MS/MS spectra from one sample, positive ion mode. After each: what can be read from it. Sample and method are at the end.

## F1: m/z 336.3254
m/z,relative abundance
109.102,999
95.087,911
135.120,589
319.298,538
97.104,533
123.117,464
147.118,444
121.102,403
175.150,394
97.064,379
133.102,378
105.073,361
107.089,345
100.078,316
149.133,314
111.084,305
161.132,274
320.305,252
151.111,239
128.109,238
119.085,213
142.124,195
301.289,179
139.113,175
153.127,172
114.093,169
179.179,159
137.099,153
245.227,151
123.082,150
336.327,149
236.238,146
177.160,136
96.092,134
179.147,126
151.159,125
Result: Tentative composition C22H42NO+. This scan alone may not settle the call. Retention time: 8.0 min.

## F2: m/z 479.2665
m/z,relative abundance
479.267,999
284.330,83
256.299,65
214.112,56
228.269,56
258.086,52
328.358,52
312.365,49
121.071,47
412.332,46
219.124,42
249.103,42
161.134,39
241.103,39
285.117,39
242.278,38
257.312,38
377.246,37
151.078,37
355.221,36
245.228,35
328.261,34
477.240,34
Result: Tentative composition C28H41NaO3P+. Another ion of the same compound would help confirm this. Retention time: 8.0 min.

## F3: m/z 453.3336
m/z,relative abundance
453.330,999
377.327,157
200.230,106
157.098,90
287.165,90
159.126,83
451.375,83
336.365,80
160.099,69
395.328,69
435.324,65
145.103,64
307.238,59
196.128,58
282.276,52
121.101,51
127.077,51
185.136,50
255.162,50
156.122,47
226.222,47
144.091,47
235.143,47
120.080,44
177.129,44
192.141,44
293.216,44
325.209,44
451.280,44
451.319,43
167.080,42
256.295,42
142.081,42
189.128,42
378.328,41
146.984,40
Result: Losses from the precursor: H2O to 435.324. By mass alone: 127.077 C7H11O2+. Retention time: 8.1 min.

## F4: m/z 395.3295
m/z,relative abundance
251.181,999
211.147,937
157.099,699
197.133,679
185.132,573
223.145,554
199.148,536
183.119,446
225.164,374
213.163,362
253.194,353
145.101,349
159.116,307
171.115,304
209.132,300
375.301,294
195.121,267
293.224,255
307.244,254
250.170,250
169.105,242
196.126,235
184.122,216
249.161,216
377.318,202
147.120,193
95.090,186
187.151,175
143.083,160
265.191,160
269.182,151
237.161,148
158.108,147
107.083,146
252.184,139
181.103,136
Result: The ion is C28H43O+. Retention time: 8.1 min.

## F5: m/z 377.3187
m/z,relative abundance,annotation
157.102,999,C12H13+
159.119,602,
377.319,596,precursor
171.117,144,C13H15+
149.133,142,C11H17+
253.194,93,
158.105,86,
107.089,73,
375.302,72,
142.080,70,
209.129,65,
211.148,64,C16H19+ (C12H22 lost)
197.131,61,
237.159,59,
250.169,57,
160.122,54,
183.120,52,
95.085,49,C7H11+
195.119,48,
141.071,46,C11H9+
293.224,45,
119.087,43,
251.187,42,
121.101,40,C9H13+
Result: Tentative composition C28H41+. This scan alone may not settle the call. Retention time: 8.1 min.

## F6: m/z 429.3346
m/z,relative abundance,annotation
173.097,999,C12H13O+
411.321,704,
175.113,633,C12H15O+
191.106,493,C12H15O2+
365.287,448,C26H37O+ (C2H8O2 lost)
161.095,411,
393.312,409,
145.105,357,
107.085,347,C8H11+
187.114,324,C13H15O+
135.119,319,
163.148,296,C12H19+
133.102,285,C10H13+
149.136,282,
269.191,272,C19H25O+ (C9H20O2 lost)
174.099,258,
159.121,247,
131.089,243,
185.136,236,
199.151,231,
121.103,229,
123.119,223,
95.089,222,
161.133,222,C12H17+
412.329,213,
353.282,211,
121.067,209,
147.118,203,C11H15+
251.176,201,
157.102,197,C12H13+
177.127,196,C12H17O+
109.103,192,C8H13+
173.133,192,C13H17+
229.158,175,C16H21O+
197.133,173,C15H17+
183.125,172,
Result: Likely formula C28H44O3 ([M+H]+, ion C28H45O3+). This scan alone may not settle the call. Retention time: 8.1 min.
Structure candidates for C28H44O3 [M+H]+, most likely first: Ergosterol peroxide, CC(C)C(C)C=CC(C)C1CCC2C1(C)CCC1C23C=CC2(CC(O)CCC12C)OO3 38% | 3beta,5alpha-dihydroxyergosta-7,22-dien-6-one, CC(C)C(C)C=CC(C)C1CCC2C3=CC(=O)C4(O)CC(O)CCC4(C)C3CCC21C 6% | Ananstrep C, CC(C)C(C)C=CC(C)C1CCC2C3=C(CCC21C)C1(C)CCC(O)CC12OC2C3O 4% | C=C(CCC(C)C1CCC2C3C(=O)C=C4CC(O)CCC4(C)C3CCC12C)C(C)(C)O 4% | not listed 48%

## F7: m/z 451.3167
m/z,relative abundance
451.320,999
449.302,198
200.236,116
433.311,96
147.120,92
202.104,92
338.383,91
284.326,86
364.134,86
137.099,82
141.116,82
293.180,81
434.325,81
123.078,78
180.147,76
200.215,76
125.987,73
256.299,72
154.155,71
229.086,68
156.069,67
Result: The ion is C28H44NaO3+. Another ion of the same compound would help confirm this. Retention time: 8.1 min.

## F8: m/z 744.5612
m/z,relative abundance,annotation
292.263,999,C19H34NO+
272.258,436,C16H34NO2+
546.487,291,
184.074,270,C9H12O4+•
601.516,265,
348.291,253,C22H38NO2+
290.251,250,
310.273,229,C19H36NO2+
280.263,227,C18H34NO+
278.241,203,
562.483,200,
564.488,197,C31H66NO7+ (C10H12O3 lost)
293.260,195,
275.233,154,
281.260,133,
603.543,131,
245.226,127,C18H29+
382.325,127,C27H42O+•
133.104,125,
547.490,125,
247.243,124,C18H31+
309.259,121,C23H33+
261.216,120,
383.326,120,
260.242,112,
142.951,107,
254.247,107,C16H32NO+
742.468,106,
336.300,105,
263.241,104,
264.268,100,C18H34N+
461.208,98,
600.515,98,
109.068,97,
259.238,96,
534.467,95,
Result: Tentative composition C41H78NO10+. Class: Sphingolipids. Retention time: 8.2 min.

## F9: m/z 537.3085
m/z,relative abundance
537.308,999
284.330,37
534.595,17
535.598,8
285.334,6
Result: Tentative composition C31H47NaO4P+. Another ion of the same compound would help confirm this. Retention time: 8.2 min.

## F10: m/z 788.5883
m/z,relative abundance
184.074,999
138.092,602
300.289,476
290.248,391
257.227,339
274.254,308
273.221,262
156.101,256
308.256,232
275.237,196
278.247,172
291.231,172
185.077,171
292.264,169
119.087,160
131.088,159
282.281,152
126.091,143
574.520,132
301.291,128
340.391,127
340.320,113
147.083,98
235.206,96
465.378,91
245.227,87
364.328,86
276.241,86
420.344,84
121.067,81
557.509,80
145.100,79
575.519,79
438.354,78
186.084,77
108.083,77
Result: Not annotated. Retention time: 8.4 min.

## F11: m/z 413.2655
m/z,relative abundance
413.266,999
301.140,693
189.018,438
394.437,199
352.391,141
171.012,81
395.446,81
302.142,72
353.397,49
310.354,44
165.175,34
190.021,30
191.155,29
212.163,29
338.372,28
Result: Likely formula C24H38O4 ([M+Na]+, ion C24H38NaO4+). Retention time: 8.4 min.

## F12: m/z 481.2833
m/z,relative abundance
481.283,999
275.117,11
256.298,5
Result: Likely formula C28H43O3P ([M+Na]+, ion C28H43NaO3P+). Class: Benzene and substituted derivatives. Another ion of the same compound would help confirm this. Retention time: 8.5 min.

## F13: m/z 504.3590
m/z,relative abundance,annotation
347.177,999,C20H28O3P+ (C10H23N lost)
291.115,611,C16H20O3P+
348.180,313,
235.052,295,C12H12O3P+
403.239,272,C24H36O3P+ (C6H15N lost)
377.186,124,
321.127,74,
292.113,73,
459.301,49,C28H44O3P+ (C2H7N lost)
236.056,42,
Result: Tentatively bis(2,4-ditert-butylphenyl) ethyl phosphite, CCOP(Oc1ccc(C(C)(C)C)cc1C(C)(C)C)Oc1ccc(C(C)(C)C)cc1C(C)(C)C (C30H47O3P, [M+NH4]+). This scan alone may not settle the call. Retention time: 8.5 min.
Structure candidates for C30H47O3P [M+NH4]+, most likely first: bis(2,4-ditert-butylphenyl) ethyl phosphite, CCOP(Oc1ccc(C(C)(C)C)cc1C(C)(C)C)Oc1ccc(C(C)(C)C)cc1C(C)(C)C 58% | not listed 42%

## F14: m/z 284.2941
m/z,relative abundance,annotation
284.295,999,precursor
266.285,221,C18H36N+ (H2O lost)
267.289,42,
97.105,39,
98.098,35,
95.088,30,
109.104,20,
99.104,18,
111.119,16,
96.082,14,C6H10N+ (C12H28O lost)
110.106,13,
182.194,13,
242.252,12,
238.236,10,
142.085,9,
268.290,9,
252.275,9,
Result: Likely formula C18H37NO ([M+H]+, ion C18H38NO+). This scan alone may not settle the call. Retention time: 8.5 min.

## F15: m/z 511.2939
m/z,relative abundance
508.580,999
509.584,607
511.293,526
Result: The ion is C29H45NaO4P+. Another ion of the same compound would help confirm this. Some main peaks are unassigned, so the spectrum may be mixed. Retention time: 8.5 min.

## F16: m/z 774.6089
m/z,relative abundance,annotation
294.278,999,
276.268,873,C19H34N+
300.288,584,
282.280,545,C18H36NO+
259.240,530,
277.254,477,C19H33O+
576.533,450,C37H70NO3+ (C6H14O7 lost)
594.545,404,C37H72NO4+ (C6H12O6 lost)
184.074,225,C9H12O4+•
295.281,199,
205.195,194,C15H25+
577.537,181,
595.551,171,
247.242,163,C18H31+
558.518,128,
233.227,126,C17H29+
260.242,122,
301.291,119,
147.117,107,C11H15+
135.116,105,C10H15+
396.348,101,C24H46NO3+
410.362,98,C25H48NO3+
264.268,88,C18H34N+
183.175,85,C12H23O+
596.548,82,
312.294,81,
559.531,81,C34H71O5+
133.104,79,
155.178,76,
119.086,74,C9H11+
283.284,73,
223.206,71,C15H27O+
578.544,62,
108.083,59,
278.255,58,
354.408,58,
Result: The ion is C43H84NO10+. Retention time: 8.6 min.

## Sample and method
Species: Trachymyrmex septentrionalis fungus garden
Mass spectrometer: maXis
Study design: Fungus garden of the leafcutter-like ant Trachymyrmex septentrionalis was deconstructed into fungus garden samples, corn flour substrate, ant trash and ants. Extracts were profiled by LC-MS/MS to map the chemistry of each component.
Extract: dichloromethane:methanol 2:1
Material: fungus garden
Method: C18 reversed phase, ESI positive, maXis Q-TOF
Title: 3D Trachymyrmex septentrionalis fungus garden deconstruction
